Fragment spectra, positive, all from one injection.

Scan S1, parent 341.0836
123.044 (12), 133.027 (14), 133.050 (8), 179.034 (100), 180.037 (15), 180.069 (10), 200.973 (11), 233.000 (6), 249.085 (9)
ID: [M+H]+ of C15H16O9; probably Esculin, O=c1ccc2cc(OC3OC(CO)C(O)C(O)C3O)c(O)cc2o1 or a near isomer. Likely class: Coumarins and derivatives. This scan alone may not settle the call. Eluted at 4.2 min.
Annotated peaks: 179.034 = C9H7O4+; 133.050 = C5H9O4+; 123.044 = C7H7O2+
Structure candidates for C15H16O9 [M+H]+, most likely first: Esculin, O=c1ccc2cc(OC3OC(CO)C(O)C(O)C3O)c(O)cc2o1, p=0.73; Daphnin, O=c1ccc2ccc(OC3OC(CO)C(O)C(O)C3O)c(O)c2o1, p=0.03; other, p=0.24

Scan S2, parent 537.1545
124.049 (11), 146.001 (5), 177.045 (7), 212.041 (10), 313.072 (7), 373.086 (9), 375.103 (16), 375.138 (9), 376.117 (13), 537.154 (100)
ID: Ion C23H30NaO13+, likely [M+Na]+ of C23H30O13; structure open. Likely class: Organooxygen compounds. Another ion of the same compound would help confirm this. Eluted at 4.3 min.
Annotated peaks: 537.154 = C23H30NaO13+ precursor; 375.138 = C18H24NaO7+; 375.103 = C17H20NaO8+; 373.086 = C17H18NaO8+; 313.072 = C8H18NaO11+

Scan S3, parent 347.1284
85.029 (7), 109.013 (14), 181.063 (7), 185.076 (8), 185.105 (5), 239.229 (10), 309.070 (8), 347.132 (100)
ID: Tentative composition C13H24NaO9+. This scan alone may not settle the call. Eluted at 4.5 min.

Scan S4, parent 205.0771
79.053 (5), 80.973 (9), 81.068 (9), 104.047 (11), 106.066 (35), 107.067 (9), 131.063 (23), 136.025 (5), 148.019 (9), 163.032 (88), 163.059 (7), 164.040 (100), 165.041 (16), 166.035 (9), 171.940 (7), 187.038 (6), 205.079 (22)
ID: Ion C11H13N2S+, likely [M+H]+ of C11H12N2S; structure open. This scan alone may not settle the call. Eluted at 6.4 min.
Annotated peaks: 205.079 = C11H13N2S+ precursor; 164.040 = C8H8N2S+•; 163.032 = C8H7N2S+ loss of C3H6
Structure candidates for C11H12N2S [M+H]+, most likely first: 6-methyl-2-prop-2-enylsulfanyl-1H-benzimidazole, C=CCSc1nc2ccc(C)cc2[nH]1, p=0.17; other, p=0.83

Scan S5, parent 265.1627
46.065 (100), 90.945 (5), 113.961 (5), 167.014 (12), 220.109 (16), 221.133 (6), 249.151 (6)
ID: [M+H]+ of C13H20N4O2; a weak lead is 3,3'-(4-Methylbenzene-1,3-diyl)bis(1,1-dimethylurea), Cc1ccc(NC(=O)N(C)C)cc1NC(=O)N(C)C or something close to it. This scan alone may not settle the call. Eluted at 6.6 min.
Annotated peaks: 220.109 = C11H14N3O2+ loss of C2H7N; 46.065 = C2H8N+
Structure candidates for C13H20N4O2 [M+H]+, most likely first: 3,3'-(4-Methylbenzene-1,3-diyl)bis(1,1-dimethylurea), Cc1ccc(NC(=O)N(C)C)cc1NC(=O)N(C)C, p=0.38; Cc1c(NC(=O)N(C)C)cccc1NC(=O)N(C)C, p=0.12; other, p=0.50

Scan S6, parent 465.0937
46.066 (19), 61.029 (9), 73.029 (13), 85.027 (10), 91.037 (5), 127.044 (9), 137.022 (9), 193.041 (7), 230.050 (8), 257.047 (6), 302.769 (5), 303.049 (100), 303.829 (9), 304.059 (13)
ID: Small ions: 73.029 C3H5O2+, 61.029 C2H5O2+, 46.066 C2H8N+. Eluted at 6.9 min.

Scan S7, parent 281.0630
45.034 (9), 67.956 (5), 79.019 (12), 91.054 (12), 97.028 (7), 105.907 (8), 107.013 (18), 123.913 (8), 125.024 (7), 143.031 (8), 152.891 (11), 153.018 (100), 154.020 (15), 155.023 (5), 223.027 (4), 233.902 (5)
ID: Tentative composition C13H13O7+. This scan alone may not settle the call. Eluted at 9.1 min.
Annotated peaks: 153.018 = C7H5O4+; 97.028 = C5H5O2+; 91.054 = C7H7+; 45.034 = C2H5O+

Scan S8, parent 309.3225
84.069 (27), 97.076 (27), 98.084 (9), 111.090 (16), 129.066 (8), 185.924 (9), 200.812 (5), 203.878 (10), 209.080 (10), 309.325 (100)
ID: [M+H]+ of C20H40N2; a weak lead is 2-heptadecyl-4,5-dihydro-1H-imidazole, CCCCCCCCCCCCCCCCCC1=NCCN1 or something close to it. This scan alone may not settle the call. Eluted at 17.6 min.
Annotated peaks: 309.325 = C20H41N2+ precursor; 97.076 = C5H9N2+
Structure candidates for C20H40N2 [M+H]+, most likely first: 2-heptadecyl-4,5-dihydro-1H-imidazole, CCCCCCCCCCCCCCCCCC1=NCCN1, p=0.53; 2-heptadecan-2-yl-4,5-dihydro-1H-imidazole, CCCCCCCCCCCCCCCC(C)C1=NCCN1, p=0.09; other, p=0.38

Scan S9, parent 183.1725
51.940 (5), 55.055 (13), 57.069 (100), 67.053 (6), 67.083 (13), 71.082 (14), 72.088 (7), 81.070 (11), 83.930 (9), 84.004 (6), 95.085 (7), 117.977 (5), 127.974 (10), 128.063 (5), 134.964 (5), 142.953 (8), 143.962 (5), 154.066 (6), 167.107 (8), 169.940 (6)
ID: Composition C12H23O+; not identified further. Eluted at 20.2 min.
Annotated peaks: 95.085 = C7H11+ loss of C5H12O; 81.070 = C6H9+; 67.053 = C5H7+; 57.069 = C4H9+; 55.055 = C4H7+
Structure candidates for C12H24O2 [M+H-H2O]+, most likely first: Dodecanoic acid, CCCCCCCCCCCC(=O)O, p=0.30; other, p=0.70

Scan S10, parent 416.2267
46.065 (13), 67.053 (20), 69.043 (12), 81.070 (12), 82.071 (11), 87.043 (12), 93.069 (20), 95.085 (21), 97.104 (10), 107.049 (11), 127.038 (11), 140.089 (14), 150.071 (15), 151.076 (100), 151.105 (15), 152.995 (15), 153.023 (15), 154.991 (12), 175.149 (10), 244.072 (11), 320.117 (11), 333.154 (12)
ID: Tentative composition C20H34NO8+. This spectrum alone may not be enough to confirm it. Eluted at 23.2 min.
Annotated peaks: 333.154 = C15H25O8+ loss of C5H9N; 175.149 = C13H19+; 151.076 = C9H11O2+; 127.038 = C6H7O3+; 107.049 = C7H7O+; 95.085 = C7H11+; 93.069 = C7H9+; 87.043 = C4H7O2+; 81.070 = C6H9+; 67.053 = C5H7+

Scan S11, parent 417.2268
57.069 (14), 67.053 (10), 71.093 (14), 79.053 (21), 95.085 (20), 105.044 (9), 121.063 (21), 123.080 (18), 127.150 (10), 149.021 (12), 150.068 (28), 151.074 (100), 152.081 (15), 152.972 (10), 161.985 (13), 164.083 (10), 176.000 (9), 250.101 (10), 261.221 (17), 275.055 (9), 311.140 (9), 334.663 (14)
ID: Tentative composition C24H33O6+. This scan alone may not settle the call. Eluted at 23.2 min.
Annotated peaks: 275.055 = C14H11O6+; 261.221 = C18H29O+; 164.083 = C10H12O2+•; 151.074 = C9H11O2+; 150.068 = C9H10O2+•; 123.080 = C8H11O+; 95.085 = C7H11+; 79.053 = C6H7+; 67.053 = C5H7+; 57.069 = C4H9+

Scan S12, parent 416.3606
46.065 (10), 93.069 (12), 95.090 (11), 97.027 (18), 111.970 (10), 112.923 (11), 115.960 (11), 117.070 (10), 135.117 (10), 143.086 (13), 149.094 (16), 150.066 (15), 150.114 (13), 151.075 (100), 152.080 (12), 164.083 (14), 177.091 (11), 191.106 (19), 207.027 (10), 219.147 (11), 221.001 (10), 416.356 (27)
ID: Small ions: 143.086 C11H11+, 135.117 C10H15+, 117.070 C9H9+, 93.069 C7H9+, 46.065 C2H8N+. Eluted at 23.4 min.

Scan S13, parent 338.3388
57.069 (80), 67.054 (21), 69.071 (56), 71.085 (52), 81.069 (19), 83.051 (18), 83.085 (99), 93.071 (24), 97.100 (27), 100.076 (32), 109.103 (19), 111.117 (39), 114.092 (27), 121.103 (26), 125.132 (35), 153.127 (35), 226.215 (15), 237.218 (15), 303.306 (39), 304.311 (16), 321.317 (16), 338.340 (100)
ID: Probably FA 22:1 amide, C22H43NO, as [M+H]+. Eluted at 23.5 min.
Annotated peaks: 338.340 = C22H44NO+ precursor; 321.317 = C22H41O+ loss of NH3; 303.306 = C22H39+ loss of H2O + NH3; 226.215 = C14H28NO+; 153.127 = C10H17O+; 125.132 = C9H17+; 114.092 = C6H12NO+; 111.117 = C8H15+; 100.076 = C5H10NO+; 97.100 = C7H13+; 93.071 = C7H9+; 83.085 = C6H11+; 81.069 = C6H9+; 71.085 = C5H11+; 69.071 = C5H9+; 67.054 = C5H7+; 57.069 = C4H9+

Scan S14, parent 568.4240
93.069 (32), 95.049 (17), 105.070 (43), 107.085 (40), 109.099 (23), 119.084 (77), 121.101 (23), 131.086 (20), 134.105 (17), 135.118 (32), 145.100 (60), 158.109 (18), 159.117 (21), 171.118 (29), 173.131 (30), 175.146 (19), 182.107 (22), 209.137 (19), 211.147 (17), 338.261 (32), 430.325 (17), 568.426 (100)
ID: Small ions: 159.117 C12H15+, 145.100 C11H13+, 135.118 C10H15+, 131.086 C10H11+, 121.101 C9H13+, 107.085 C8H11+, 105.070 C8H9+. Eluted at 23.9 min.

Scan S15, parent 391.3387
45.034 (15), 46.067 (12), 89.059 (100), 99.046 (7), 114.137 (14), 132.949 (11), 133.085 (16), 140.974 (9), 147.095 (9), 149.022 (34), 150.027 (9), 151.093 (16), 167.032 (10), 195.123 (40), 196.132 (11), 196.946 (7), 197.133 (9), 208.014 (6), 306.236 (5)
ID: Tentative composition C22H47O5+. Another ion of the same compound would help confirm this. Eluted at 24.4 min.
Annotated peaks: 195.123 = C8H19O5+; 45.034 = C2H5O+

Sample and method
Species: Nepenthes x ventrata
MS platform: Bruker Daltonics maXis series
This injection: method: diluted 1:10 injection, positive mode; extract: polar (methanol buffer); time: 72 h; material: leaf blade; treatment: untreated (no prey)
Study: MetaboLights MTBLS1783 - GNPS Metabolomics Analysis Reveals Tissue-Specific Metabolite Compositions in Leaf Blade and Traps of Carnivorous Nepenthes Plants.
